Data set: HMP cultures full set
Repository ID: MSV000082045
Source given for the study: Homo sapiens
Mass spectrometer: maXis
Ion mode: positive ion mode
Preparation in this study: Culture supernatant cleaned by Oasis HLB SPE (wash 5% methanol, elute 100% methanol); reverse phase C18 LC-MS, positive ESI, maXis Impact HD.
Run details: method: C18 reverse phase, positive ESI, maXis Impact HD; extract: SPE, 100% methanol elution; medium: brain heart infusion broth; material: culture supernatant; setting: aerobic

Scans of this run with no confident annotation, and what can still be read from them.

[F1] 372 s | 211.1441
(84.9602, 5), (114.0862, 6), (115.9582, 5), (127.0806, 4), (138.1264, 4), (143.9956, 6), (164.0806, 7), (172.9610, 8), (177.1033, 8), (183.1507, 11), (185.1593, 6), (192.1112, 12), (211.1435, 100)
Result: C11H19N2O2+; most likely C11H18N2O2 as [M+H]+. No structure assigned.

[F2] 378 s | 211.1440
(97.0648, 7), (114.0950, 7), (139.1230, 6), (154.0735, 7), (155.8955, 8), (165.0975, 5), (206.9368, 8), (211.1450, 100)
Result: C11H19N2O2+; most likely C11H18N2O2 as [M+H]+. No structure assigned.

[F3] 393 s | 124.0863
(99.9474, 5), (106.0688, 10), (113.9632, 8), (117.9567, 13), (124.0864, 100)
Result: Tentative composition C6H10N3+. A better scan would help confirm this.

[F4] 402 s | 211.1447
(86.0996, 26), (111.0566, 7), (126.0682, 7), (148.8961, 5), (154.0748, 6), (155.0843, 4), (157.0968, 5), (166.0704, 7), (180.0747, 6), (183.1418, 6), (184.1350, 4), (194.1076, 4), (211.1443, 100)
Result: The ion is C11H19N2O2+. A better scan would help confirm this.

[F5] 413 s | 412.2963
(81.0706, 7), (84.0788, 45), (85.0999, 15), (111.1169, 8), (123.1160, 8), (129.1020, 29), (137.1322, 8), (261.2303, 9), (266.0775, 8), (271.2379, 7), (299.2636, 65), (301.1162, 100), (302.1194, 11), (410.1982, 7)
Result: Small ions: 137.1322 C10H17+, 123.1160 C9H15+, 111.1169 C8H15+, 85.0999 C6H13+, 81.0706 C6H9+.

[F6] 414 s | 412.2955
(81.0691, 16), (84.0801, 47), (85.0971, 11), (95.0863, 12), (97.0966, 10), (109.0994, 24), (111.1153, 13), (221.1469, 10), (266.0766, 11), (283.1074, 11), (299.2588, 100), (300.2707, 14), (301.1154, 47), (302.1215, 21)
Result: Small ions: 111.1153 C8H15+, 95.0863 C7H11+, 84.0801 C5H10N+.

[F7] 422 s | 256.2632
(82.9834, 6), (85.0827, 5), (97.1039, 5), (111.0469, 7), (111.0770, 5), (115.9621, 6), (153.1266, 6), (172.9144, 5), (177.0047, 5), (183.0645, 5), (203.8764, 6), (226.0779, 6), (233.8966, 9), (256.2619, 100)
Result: Tentative composition C16H34NO+. A better scan would help confirm this.

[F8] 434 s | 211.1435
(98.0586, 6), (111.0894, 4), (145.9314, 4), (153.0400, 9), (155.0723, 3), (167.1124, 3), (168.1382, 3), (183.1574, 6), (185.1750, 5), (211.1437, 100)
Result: The ion is C11H19N2O2+. A better scan would help confirm this.

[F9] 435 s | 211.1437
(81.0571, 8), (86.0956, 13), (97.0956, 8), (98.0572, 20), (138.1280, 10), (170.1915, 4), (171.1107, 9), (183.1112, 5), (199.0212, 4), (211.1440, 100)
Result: C11H19N2O2+; most likely C11H18N2O2 as [M+H]+. No structure assigned.

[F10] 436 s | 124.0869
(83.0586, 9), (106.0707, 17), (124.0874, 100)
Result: The ion is C6H10N3+. A better scan would help confirm this.

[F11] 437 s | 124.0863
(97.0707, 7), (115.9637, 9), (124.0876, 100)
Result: Tentative composition C6H10N3+. A better scan would help confirm this.

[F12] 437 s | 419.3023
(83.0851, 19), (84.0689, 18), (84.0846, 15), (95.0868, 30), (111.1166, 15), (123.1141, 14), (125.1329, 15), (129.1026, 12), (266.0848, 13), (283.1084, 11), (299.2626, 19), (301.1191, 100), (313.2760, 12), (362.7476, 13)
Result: Small ions: 129.1026 C6H13N2O+, 125.1329 C9H17+, 111.1166 C8H15+, 83.0851 C6H11+.

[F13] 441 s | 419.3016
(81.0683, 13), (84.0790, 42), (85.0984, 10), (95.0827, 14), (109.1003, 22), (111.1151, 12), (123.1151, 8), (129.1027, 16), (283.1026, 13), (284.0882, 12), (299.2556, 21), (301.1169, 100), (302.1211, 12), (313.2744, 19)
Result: Small ions: 129.1027 C6H13N2O+.

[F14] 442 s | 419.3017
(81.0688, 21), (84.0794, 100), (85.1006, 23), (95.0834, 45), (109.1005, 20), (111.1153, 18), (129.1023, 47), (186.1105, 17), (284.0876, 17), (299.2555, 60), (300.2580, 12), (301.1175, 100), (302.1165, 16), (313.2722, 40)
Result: Small ions: 111.1153 C8H15+, 109.1005 C8H13+, 85.1006 C6H13+, 84.0794 C5H10N+.

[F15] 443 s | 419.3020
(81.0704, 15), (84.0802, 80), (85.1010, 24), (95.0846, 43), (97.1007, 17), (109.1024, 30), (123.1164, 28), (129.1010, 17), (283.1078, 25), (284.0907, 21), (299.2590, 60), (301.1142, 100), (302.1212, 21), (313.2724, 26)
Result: Small ions: 123.1164 C9H15+, 97.1007 C7H13+, 85.1010 C6H13+, 84.0802 C5H10N+, 81.0704 C6H9+.

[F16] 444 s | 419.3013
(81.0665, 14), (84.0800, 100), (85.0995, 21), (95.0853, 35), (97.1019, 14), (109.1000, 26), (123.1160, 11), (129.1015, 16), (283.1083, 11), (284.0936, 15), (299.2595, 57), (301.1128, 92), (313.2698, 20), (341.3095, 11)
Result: Small ions: 123.1160 C9H15+, 97.1019 C7H13+, 95.0853 C7H11+, 84.0800 C5H10N+.

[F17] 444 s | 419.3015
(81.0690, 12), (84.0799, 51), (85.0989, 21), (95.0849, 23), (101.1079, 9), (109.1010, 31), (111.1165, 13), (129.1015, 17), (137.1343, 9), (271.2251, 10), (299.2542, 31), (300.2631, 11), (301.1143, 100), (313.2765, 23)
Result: Small ions: 111.1165 C8H15+, 109.1010 C8H13+, 101.1079 C5H13N2+, 95.0849 C7H11+, 84.0799 C5H10N+.

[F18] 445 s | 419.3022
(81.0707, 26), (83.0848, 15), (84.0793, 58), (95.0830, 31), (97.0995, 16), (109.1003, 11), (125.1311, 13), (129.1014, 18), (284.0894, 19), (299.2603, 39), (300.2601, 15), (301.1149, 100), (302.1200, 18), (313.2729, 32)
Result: Small ions: 125.1311 C9H17+, 84.0793 C5H10N+, 83.0848 C6H11+, 81.0707 C6H9+.

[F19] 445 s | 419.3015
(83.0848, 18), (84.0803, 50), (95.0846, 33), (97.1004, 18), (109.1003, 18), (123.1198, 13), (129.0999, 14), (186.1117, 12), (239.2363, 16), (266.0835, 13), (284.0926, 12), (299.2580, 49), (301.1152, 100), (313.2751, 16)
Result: Neutral losses: C6H12O6 to 239.2363. Small ions: 97.1004 C7H13+, 84.0803 C5H10N+, 83.0848 C6H11+.

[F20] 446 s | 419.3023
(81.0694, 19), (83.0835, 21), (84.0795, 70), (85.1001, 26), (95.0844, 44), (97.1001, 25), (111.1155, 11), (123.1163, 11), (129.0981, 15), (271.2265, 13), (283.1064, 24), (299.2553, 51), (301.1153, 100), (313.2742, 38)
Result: Small ions: 123.1163 C9H15+, 111.1155 C8H15+, 97.1001 C7H13+, 85.1001 C6H13+, 84.0795 C5H10N+, 81.0694 C6H9+.

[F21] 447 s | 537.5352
(281.2920, 20), (282.2800, 100) <C18H36NO+>, (283.2770, 18), (284.2978, 3), (299.3058, 65) <C18H39N2O+>, (300.3099, 17), (537.5373, 35) <C34H69N2O2+ (precursor)>
Result: Tentatively N-[2-(hexadecanoylamino)ethyl]hexadecanamide, CCCCCCCCCCCCCCCC(=O)NCCNC(=O)CCCCCCCCCCCCCCC or a related isomer (C34H68N2O2, [M+H]+). Class: Fatty Acyls. A better scan would help confirm this. Confidence 0.63.
Candidates for C34H68N2O2 [M+H]+, with the chance of each: 0.63 N-[2-(hexadecanoylamino)ethyl]hexadecanamide, CCCCCCCCCCCCCCCC(=O)NCCNC(=O)CCCCCCCCCCCCCCC | 0.37 something else

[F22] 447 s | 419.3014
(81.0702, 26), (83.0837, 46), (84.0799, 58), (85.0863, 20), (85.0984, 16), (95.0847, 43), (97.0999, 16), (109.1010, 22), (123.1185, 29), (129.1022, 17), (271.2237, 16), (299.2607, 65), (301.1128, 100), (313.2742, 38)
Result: Small ions: 109.1010 C8H13+, 97.0999 C7H13+, 84.0799 C5H10N+, 81.0702 C6H9+.

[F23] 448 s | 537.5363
(281.2967, 26), (282.2798, 100) <C18H36NO+>, (283.2808, 17), (284.2913, 3), (299.3064, 46) <C18H39N2O+>, (300.3087, 12), (537.5348, 43) <C34H69N2O2+ (precursor)>
Result: Tentatively N-[2-(hexadecanoylamino)ethyl]hexadecanamide, CCCCCCCCCCCCCCCC(=O)NCCNC(=O)CCCCCCCCCCCCCCC or a related isomer (C34H68N2O2, [M+H]+). Class: Fatty Acyls. A better scan would help confirm this. Confidence 0.63.
Candidates for C34H68N2O2 [M+H]+, with the chance of each: 0.63 N-[2-(hexadecanoylamino)ethyl]hexadecanamide, CCCCCCCCCCCCCCCC(=O)NCCNC(=O)CCCCCCCCCCCCCCC | 0.37 something else

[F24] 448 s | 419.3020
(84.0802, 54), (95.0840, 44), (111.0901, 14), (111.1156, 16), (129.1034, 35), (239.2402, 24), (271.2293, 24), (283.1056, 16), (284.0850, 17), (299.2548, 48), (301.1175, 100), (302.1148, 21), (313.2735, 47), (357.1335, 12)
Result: Neutral losses: C6H12O6 to 239.2402. Small ions: 111.1156 C8H15+, 84.0802 C5H10N+.

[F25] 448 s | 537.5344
(281.2958, 32) <C18H37N2+>, (282.2786, 100) <C18H36NO+>, (283.2828, 21), (284.2782, 4), (299.3058, 68) <C18H39N2O+>, (300.3069, 11), (537.5352, 42) <C34H69N2O2+ (precursor)>
Result: Tentatively N-[2-(hexadecanoylamino)ethyl]hexadecanamide, CCCCCCCCCCCCCCCC(=O)NCCNC(=O)CCCCCCCCCCCCCCC or a related isomer (C34H68N2O2, [M+H]+). Confidence 0.67.
Candidates for C34H68N2O2 [M+H]+, with the chance of each: 0.67 N-[2-(hexadecanoylamino)ethyl]hexadecanamide, CCCCCCCCCCCCCCCC(=O)NCCNC(=O)CCCCCCCCCCCCCCC | 0.33 something else

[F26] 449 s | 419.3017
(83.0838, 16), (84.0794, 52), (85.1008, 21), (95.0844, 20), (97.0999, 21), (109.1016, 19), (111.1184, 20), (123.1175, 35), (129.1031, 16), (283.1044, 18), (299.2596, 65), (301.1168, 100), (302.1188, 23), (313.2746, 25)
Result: Small ions: 123.1175 C9H15+, 109.1016 C8H13+, 97.0999 C7H13+, 85.1008 C6H13+, 84.0794 C5H10N+.

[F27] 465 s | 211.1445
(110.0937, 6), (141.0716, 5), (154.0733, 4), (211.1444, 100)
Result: The ion is C11H19N2O2+. A better scan would help confirm this.

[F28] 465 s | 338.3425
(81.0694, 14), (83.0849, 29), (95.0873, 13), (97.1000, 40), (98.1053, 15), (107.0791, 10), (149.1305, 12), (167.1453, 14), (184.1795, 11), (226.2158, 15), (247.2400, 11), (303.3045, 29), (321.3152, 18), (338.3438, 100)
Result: Tentative formulas, best first: C22H44NO+, score 0.72. Top candidate: [M+H]+ of C22H43NO. Under C22H44NO+: fragments: 321.3152 C22H41O+, 303.3045 C22H39+, 226.2158 C14H28NO+, 97.1000 C7H13+, 83.0849 C6H11+, 81.0694 C6H9+. Neutral losses: NH3 to 321.3152, H2O + NH3 to 303.3045.

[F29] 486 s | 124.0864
(83.0595, 11) <C4H7N2+ loss of C2H3N>, (115.9606, 4), (116.9757, 3), (124.0860, 100) <C6H10N3+ (precursor)>
Result: The ion is C6H10N3+. A better scan would help confirm this. Confidence 0.98.
